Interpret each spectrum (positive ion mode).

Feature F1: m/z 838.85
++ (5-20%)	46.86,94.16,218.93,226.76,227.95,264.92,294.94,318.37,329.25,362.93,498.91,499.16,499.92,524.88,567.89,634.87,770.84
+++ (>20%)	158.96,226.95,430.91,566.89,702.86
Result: Likely salt cluster ion: C12H8O20F6Na11+. A better scan would help confirm this. (p = 0.56). Retention 642 s.

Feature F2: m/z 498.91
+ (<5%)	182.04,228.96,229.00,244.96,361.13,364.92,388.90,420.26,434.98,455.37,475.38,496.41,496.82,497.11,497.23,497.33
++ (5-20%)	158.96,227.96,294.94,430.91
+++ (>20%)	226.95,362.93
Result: Reads as inorganic or metal-containing ion. A better scan would help confirm this. (p = 0.59). Retention 639 s.

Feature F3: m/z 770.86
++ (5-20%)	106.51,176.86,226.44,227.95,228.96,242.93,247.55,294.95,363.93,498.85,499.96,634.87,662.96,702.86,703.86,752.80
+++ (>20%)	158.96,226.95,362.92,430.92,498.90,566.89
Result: Likely salt cluster ion: C11H7O18F6Na10+. A better scan would help confirm this. (p = 0.78). Retention 640 s.

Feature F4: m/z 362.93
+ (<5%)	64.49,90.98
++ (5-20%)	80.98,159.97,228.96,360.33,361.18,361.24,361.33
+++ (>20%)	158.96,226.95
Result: Reads as inorganic or metal-containing ion. A better scan would help confirm this. (p = 0.63). Retention 664 s.

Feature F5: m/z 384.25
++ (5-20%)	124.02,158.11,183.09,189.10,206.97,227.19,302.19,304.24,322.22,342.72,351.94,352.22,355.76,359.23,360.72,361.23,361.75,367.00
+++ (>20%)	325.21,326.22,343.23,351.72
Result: Best ion formula, uncertain: C24H34NO3+. This spectrum alone may not be enough to confirm it. (p = 0.51). Retention 238 s.

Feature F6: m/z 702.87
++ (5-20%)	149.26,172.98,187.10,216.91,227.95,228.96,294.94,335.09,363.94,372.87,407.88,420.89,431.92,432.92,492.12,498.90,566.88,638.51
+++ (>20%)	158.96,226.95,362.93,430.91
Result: Likely salt cluster ion: C10H6O16F6Na9+. A better scan would help confirm this. (p = 0.84). Retention 663 s.

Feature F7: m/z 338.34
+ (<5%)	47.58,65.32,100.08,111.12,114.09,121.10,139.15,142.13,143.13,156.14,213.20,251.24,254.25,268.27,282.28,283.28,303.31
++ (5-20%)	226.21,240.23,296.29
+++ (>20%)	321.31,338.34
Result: Best ion formula, uncertain: C22H44NO+. A better scan would help confirm this. Retention 627 s.

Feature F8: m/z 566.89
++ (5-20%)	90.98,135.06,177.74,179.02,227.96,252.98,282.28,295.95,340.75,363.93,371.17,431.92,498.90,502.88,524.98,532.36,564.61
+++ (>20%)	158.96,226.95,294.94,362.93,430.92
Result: Reads as inorganic or metal-containing ion. A better scan would help confirm this. (p = 0.70). Retention 646 s.

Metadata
Instrument: maXis
Preparation in this study: Compounds in DMSO at 10 mM, pooled from plate wells, analysed by LC-MS/MS on a maXis qTOF.
Sample: extract: DMSO; source collection: NIH clinical collection plate; material: pooled drug library compounds in DMSO; run type: standard
Data set: FDA(Selleckchemicals) NIHcollectionIandII
